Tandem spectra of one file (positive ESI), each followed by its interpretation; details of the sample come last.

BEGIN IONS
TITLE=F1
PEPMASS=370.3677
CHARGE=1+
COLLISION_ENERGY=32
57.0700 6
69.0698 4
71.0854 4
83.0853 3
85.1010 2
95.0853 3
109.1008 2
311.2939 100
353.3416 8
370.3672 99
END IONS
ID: Likely Choline stearate, CCCCCCCCCCCCCCCCCC(=O)OCC[N+](C)(C)C or a close isomer (C23H48NO2, [M]+). Likely class: Organonitrogen compounds. Confidence 0.77. It comes off at 6.1 min.
Annotated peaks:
  57.0700 = C4H9+
  69.0698 = C5H9+
  71.0854 = C5H11+
  311.2939 = C20H39O2+ loss of C3H9N
  353.3416 = C23H45O2+ loss of NH3
  370.3672 = C23H48NO2+ (precursor)
Candidates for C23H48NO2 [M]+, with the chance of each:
  Choline stearate, CCCCCCCCCCCCCCCCCC(=O)OCC[N+](C)(C)C (77%)
  none of these (23%)

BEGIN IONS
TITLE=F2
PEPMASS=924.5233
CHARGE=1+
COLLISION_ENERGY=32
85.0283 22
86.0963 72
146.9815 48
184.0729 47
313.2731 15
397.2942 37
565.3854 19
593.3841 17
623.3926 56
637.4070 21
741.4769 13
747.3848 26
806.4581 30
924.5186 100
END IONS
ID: Low-mass fragments fit 86.0963 C5H12N+, 85.0283 C4H5O2+. It comes off at 6.2 min.

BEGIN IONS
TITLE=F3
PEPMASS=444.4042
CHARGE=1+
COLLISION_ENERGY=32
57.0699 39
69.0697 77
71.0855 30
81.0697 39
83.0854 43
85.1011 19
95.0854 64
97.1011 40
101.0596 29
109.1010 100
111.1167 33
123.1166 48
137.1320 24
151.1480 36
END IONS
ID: Ion C26H54NO4+, likely [M+NH4]+ of C26H50O4; structure open. Confidence 0.81. It comes off at 6.2 min.
Annotated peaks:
  57.0699 = C4H9+
  69.0697 = C5H9+
  71.0855 = C5H11+
  81.0697 = C6H9+
  83.0854 = C6H11+
  85.1011 = C6H13+
  95.0854 = C7H11+
  97.1011 = C7H13+
  101.0596 = C5H9O2+
  109.1010 = C8H13+
  111.1167 = C8H15+
  137.1320 = C10H17+
  151.1480 = C11H19+

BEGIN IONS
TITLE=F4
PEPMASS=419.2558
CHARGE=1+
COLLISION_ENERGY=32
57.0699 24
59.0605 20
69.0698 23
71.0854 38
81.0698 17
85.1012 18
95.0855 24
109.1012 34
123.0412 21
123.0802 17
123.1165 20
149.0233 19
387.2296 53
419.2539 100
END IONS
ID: Probably MG 20:3, C23H40O4, as [M+K]+. Another ion of the same compound would help confirm this. Confidence 0.72. It comes off at 6.2 min.
Annotated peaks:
  57.0699 = C4H9+
  69.0698 = C5H9+
  71.0854 = C5H11+
  81.0698 = C6H9+
  85.1012 = C6H13+
  95.0855 = C7H11+
  109.1012 = C8H13+
  387.2296 = C22H36KO3+ loss of CH4O
  419.2539 = C23H40KO4+ (precursor)

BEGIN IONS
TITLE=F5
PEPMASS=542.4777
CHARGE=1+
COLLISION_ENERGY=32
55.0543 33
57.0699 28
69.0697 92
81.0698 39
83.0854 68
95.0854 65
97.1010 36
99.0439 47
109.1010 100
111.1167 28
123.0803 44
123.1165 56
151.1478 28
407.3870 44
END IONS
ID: Tentative formulas, best first: C32H64NO5+ (score 0.88, explains 100%). The first would be C32H60O5 as [M+NH4]+. Assuming C32H64NO5+: fragments: 407.3870 C27H51O2+, 151.1478 C11H19+, 111.1167 C8H15+, 109.1010 C8H13+, 99.0439 C5H7O2+, 97.1010 C7H13+, 95.0854 C7H11+, 83.0854 C6H11+, 81.0698 C6H9+, 69.0697 C5H9+, 57.0699 C4H9+, 55.0543 C4H7+. It comes off at 6.2 min.

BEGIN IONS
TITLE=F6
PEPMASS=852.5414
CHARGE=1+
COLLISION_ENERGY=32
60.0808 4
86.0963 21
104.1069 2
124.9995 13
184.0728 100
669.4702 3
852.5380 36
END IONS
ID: Tentative composition C46H79NO11P+. Another ion of the same compound would help confirm this. Confidence 0.59. It comes off at 6.2 min.
Annotated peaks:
  60.0808 = C3H10N+
  86.0963 = C5H12N+
  124.9995 = C2H6O4P+
  184.0728 = C5H15NO4P+
  852.5380 = C46H79NO11P+ (precursor)

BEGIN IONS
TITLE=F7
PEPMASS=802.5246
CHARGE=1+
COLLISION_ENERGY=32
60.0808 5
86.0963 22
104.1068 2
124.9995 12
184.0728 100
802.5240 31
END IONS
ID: Tentative composition C42H77NO11P+. Confidence 0.79. It comes off at 6.2 min.
Annotated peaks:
  60.0808 = C3H10N+
  86.0963 = C5H12N+
  124.9995 = C2H6O4P+
  184.0728 = C5H15NO4P+
  802.5240 = C42H77NO11P+ (precursor)

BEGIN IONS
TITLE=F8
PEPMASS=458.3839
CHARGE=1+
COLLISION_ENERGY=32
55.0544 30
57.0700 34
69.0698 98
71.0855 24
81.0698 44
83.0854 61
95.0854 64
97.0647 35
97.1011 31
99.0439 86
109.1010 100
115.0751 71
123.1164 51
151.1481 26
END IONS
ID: Ion C26H52NO5+, likely [M+NH4]+ of C26H48O5; structure open. Confidence 0.80. It comes off at 6.2 min.
Annotated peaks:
  55.0544 = C4H7+
  57.0700 = C4H9+
  69.0698 = C5H9+
  71.0855 = C5H11+
  81.0698 = C6H9+
  83.0854 = C6H11+
  95.0854 = C7H11+
  97.0647 = C6H9O+
  97.1011 = C7H13+
  99.0439 = C5H7O2+
  109.1010 = C8H13+
  115.0751 = C6H11O2+
  151.1481 = C11H19+

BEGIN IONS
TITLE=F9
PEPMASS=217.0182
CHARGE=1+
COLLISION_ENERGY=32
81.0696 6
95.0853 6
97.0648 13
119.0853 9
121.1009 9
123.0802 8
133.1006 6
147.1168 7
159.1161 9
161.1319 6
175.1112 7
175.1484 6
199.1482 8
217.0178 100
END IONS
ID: Low-mass fragments fit 81.0696 C6H9+. It comes off at 6.2 min.

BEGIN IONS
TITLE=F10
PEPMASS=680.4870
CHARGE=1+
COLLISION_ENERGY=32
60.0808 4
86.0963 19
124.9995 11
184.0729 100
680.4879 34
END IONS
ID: Tentative composition C35H71NO9P+. Likely class: Glycerophospholipids. Confidence 0.68. It comes off at 6.2 min.
Annotated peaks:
  86.0963 = C5H12N+
  124.9995 = C2H6O4P+
  184.0729 = C5H15NO4P+
  680.4879 = C35H71NO9P+ (precursor)

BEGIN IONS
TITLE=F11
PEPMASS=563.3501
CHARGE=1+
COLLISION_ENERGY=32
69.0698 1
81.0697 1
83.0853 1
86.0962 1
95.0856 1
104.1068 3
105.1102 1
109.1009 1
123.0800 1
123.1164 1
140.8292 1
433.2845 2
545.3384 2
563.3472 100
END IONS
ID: Ion C29H52N2NaO5S+, likely [M+Na]+ of C29H52N2O5S; structure open. Likely class: Fatty Acyls. Another ion of the same compound would help confirm this. Confidence 0.87. It comes off at 6.2 min.
Annotated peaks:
  69.0698 = C5H9+
  81.0697 = C6H9+
  83.0853 = C6H11+
  86.0962 = C5H12N+
  95.0856 = C7H11+
  104.1068 = C5H14NO+
  109.1009 = C8H13+
  545.3384 = C29H50N2NaO4S+ loss of H2O
  563.3472 = C29H52N2NaO5S+ (precursor)

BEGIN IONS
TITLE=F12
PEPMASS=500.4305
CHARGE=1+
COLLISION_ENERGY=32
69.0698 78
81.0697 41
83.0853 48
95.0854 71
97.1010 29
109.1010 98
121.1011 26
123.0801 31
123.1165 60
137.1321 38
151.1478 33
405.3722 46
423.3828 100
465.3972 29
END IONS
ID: Tentative formulas, best first: C29H58NO5+ (score 0.84, explains 96%). Assuming C29H58NO5+: assigned ions: 423.3828 C27H51O3+, 405.3722 C27H49O2+, 151.1478 C11H19+, 137.1321 C10H17+, 109.1010 C8H13+, 97.1010 C7H13+, 95.0854 C7H11+, 83.0853 C6H11+, 81.0697 C6H9+, 69.0698 C5H9+. It comes off at 6.2 min.

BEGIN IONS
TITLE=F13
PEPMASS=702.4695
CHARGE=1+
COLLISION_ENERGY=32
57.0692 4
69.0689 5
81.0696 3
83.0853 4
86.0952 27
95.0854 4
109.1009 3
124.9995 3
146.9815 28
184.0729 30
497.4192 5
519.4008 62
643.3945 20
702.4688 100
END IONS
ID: Precursor loses C3H9N to 643.3945. Low-mass fragments fit 109.1009 C8H13+, 95.0854 C7H11+, 83.0853 C6H11+, 81.0696 C6H9+, 69.0689 C5H9+, 57.0692 C4H9+. It comes off at 6.2 min.

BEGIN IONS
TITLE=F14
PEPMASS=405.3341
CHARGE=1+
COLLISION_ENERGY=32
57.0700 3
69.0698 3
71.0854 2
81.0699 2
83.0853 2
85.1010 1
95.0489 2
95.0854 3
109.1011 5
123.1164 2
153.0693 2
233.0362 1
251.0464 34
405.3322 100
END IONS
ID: Ion formula C24H46NaO3+; adduct and structure open. Another ion of the same compound would help confirm this. It comes off at 6.2 min.

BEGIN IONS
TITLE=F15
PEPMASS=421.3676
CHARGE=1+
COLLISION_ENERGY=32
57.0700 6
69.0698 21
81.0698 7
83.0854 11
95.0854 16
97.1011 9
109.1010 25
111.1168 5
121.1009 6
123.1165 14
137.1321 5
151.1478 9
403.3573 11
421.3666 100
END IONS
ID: Precursor loses H2O to 403.3573. Low-mass fragments fit 151.1478 C11H19+, 137.1321 C10H17+, 111.1168 C8H15+, 109.1010 C8H13+, 97.1011 C7H13+, 95.0854 C7H11+, 83.0854 C6H11+, 81.0698 C6H9+, 69.0698 C5H9+, 57.0700 C4H9+. It comes off at 6.2 min.

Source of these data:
Organism: Mus musculus
Instrument: Thermo Q Exactive HF hybrid Orbitrap
Medium: standard chow diet
Material: liver
Dataset: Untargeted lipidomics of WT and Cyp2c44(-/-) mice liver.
